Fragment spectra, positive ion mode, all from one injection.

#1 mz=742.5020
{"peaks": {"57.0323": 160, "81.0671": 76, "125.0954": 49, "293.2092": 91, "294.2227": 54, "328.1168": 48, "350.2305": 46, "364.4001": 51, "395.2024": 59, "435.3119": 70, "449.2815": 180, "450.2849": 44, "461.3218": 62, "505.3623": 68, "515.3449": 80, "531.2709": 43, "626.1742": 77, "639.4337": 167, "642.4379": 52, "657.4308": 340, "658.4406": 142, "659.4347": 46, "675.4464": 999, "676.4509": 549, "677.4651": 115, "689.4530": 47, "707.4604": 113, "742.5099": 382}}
[M+NH4]+ of C40H68O11; best candidate, uncertain: Nigericin, COC1CC(CC2CCC(C)C(C(C)C(=O)O)O2)OC2(OC(C)(C3CCC(C)(C4OC(C5OC(O)(CO)C(C)CC5C)CC4C)O3)CC2C)C1C. A better scan would help confirm this. RT 166 s.
Structure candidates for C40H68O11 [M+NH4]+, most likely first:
- Nigericin, COC1CC(CC2CCC(C)C(C(C)C(=O)O)O2)OC2(OC(C)(C3CCC(C)(C4OC(C5OC(O)(CO)C(C)CC5C)CC4C)O3)CC2C)C1C: 52%
- Abierixin, COC1CC(CC(O)CCC(C)C=C(C)C(=O)O)OC2(OC(C)(C3CCC(C)(C4OC(C5OC(O)(CO)C(C)CC5C)CC4C)O3)CC2C)C1C: 8%
- other: 40%

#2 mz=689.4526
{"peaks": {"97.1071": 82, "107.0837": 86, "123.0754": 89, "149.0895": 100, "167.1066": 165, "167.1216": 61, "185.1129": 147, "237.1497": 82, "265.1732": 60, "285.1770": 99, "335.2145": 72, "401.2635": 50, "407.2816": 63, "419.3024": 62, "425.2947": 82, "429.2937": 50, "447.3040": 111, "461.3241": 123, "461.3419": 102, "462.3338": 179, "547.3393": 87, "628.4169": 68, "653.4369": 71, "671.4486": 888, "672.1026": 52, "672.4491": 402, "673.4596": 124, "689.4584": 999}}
Best ion formula, uncertain: C40H65O9+. A better scan would help confirm this. RT 186 s.

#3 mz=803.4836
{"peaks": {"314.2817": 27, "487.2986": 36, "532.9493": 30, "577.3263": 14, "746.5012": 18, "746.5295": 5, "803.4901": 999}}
C43H72NaO12+; most likely C43H72O12 as [M+Na]+. No structure assigned. This ion alone may not settle the call. RT 196 s.

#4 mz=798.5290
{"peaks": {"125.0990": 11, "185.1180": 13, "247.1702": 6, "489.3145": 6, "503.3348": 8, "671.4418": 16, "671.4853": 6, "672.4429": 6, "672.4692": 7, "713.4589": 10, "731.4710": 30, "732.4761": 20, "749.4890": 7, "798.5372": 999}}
Best ion formula, uncertain: C43H76NO12+. A better scan would help confirm this. RT 194 s.

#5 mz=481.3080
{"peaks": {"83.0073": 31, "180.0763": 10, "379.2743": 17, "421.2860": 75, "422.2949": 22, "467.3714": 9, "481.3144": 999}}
Best ion formula, uncertain: C25H46NaO7+. A better scan would help confirm this. RT 171 s.

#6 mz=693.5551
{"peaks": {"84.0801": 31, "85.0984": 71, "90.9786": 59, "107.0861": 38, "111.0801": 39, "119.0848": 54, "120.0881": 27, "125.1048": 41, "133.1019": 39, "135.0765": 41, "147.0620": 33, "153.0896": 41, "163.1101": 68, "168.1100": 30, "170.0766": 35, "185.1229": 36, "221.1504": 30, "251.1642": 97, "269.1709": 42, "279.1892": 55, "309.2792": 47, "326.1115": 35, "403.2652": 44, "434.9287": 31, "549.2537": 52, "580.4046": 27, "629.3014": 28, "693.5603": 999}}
Small ions: 107.0861 C8H11+, 84.0801 C5H10N+. Commonly read as 84.0801 (lysine or pipecolate immonium), though other structures fit. RT 175 s.

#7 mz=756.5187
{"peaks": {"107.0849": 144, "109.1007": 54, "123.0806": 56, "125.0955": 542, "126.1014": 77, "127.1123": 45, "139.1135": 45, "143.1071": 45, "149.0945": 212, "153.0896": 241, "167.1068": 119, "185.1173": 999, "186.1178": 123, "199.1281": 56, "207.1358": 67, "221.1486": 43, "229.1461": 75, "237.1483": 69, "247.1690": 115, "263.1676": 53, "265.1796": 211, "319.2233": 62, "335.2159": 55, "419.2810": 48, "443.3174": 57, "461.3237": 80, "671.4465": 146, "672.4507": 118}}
Assigned ions: 185.1173 C10H17O3+, 153.0896 C9H13O2+, 149.0945 C10H13O+, 125.0955 C8H13O+. Tentatively COCC1(O)OC(C2CC(C)C(C3(C)CCC(C4(C)CC(C)C5(OC(CC6CCC(C)C(C(C)C(=O)O)O6)CC(OC)C5C)O4)O3)O2)C(C)CC1C or a related isomer (C41H70O11, [M+NH4]+). RT 186 s.
Structure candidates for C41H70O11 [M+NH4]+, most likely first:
- COC(=O)C(C)C1OC(CC2CC(OC)C(C)C3(O2)OC(C)(C2CCC(C)(C4OC(C5OC(O)(CO)C(C)CC5C)CC4C)O2)CC3C)CCC1C (in silico): 6%
- COC1CC(CC2CCC(C)C(C(C)C(=O)O)O2)OC2(OC(C)(C3CCC(C)(C4OC(C5OC(CO)(OC)C(C)CC5C)CC4C)O3)CC2C)C1C: 5%
- COCC1(O)OC(C2CC(C)C(C3(C)CCC(C4(C)CC(C)C5(OC(CC6CCC(C)C(C(C)C(=O)O)O6)CC(OC)C5C)O4)O3)O2)C(C)CC1C: 4%
- other: 85%

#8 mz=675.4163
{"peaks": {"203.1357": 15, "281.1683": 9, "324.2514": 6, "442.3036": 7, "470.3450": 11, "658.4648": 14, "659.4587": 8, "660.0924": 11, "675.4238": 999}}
Best ion formula, uncertain: C40H60NaO7+. A better scan would help confirm this. RT 193 s.

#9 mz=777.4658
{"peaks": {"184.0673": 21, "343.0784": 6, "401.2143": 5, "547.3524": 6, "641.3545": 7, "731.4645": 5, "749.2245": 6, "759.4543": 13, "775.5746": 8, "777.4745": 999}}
Mass differences fit H2O to 759.4543, CH2O2 to 731.4645. RT 171 s.

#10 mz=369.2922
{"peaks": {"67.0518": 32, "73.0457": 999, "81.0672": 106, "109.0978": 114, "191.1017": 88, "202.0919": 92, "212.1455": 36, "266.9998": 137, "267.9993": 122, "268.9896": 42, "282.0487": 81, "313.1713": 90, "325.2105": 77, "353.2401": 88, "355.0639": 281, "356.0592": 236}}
Reads as siloxane background ion. A better scan would help confirm this. RT 174 s.

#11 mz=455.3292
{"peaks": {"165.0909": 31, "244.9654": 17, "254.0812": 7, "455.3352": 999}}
Best ion formula, uncertain: C24H48NaO6+. A better scan would help confirm this. RT 171 s.

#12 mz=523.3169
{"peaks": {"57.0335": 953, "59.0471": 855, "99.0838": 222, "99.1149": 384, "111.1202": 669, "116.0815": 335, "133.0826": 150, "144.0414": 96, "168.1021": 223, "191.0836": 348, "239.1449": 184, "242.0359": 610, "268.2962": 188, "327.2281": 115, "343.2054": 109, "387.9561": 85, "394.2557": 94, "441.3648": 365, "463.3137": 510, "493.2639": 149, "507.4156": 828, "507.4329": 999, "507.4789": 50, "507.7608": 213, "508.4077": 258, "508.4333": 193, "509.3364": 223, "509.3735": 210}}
Small ions: 99.1149 C7H15+, 57.0335 C3H5O+. RT 180 s.

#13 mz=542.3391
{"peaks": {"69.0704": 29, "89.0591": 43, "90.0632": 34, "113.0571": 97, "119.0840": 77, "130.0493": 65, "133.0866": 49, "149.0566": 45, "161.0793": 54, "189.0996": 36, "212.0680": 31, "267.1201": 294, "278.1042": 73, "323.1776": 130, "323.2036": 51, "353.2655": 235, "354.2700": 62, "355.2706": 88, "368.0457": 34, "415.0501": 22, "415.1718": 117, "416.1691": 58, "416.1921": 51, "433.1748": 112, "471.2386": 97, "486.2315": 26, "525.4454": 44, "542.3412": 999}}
Small ions: 89.0591 C4H9O2+, 69.0704 C5H9+. RT 168 s.

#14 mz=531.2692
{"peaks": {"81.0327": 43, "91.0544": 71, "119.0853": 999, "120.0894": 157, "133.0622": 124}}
Best ion formula, uncertain: C28H39N2O8+. This ion alone may not settle the call. RT 170 s.

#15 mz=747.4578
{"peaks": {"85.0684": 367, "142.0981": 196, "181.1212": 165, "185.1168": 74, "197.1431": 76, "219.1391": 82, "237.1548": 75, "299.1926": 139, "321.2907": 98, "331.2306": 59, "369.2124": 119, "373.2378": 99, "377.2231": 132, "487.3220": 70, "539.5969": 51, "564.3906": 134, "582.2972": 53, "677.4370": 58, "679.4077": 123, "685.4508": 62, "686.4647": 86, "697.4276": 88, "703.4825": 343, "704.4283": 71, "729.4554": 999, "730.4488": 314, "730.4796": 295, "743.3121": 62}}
Tentatively Nigericin, COC1CC(CC2CCC(C)C(C(C)C(=O)O)O2)OC2(OC(C)(C3CCC(C)(C4OC(C5OC(O)(CO)C(C)CC5C)CC4C)O3)CC2C)C1C or a related isomer (C40H68O11, [M+Na]+). A better scan would help confirm this. RT 194 s.
Structure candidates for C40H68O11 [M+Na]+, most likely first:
- Nigericin, COC1CC(CC2CCC(C)C(C(C)C(=O)O)O2)OC2(OC(C)(C3CCC(C)(C4OC(C5OC(O)(CO)C(C)CC5C)CC4C)O3)CC2C)C1C: 34%
- COC1CC(CC(O)CCC(C)=CC(C)C(=O)O)OC2(OC(C)(C3CCC(C)(C4OC(C5OC(O)(CO)C(C)CC5C)CC4C)O3)CC2C)C1C: 13%
- COC1C(C)C(CC2OC3(CCC2C)CCC(C)(C2CCC(C)(C4OC(C5OC(C)(O)C(C)CC5C)CC4C)O2)O3)OC(O)(C(C)C(=O)O)C1C (in silico): 3%
- other: 50%

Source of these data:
Organism: Antarctic bacteria
Acquired on: Agilent QTOF
Sample: treatment: untreated control; medium: ISP2
Dataset: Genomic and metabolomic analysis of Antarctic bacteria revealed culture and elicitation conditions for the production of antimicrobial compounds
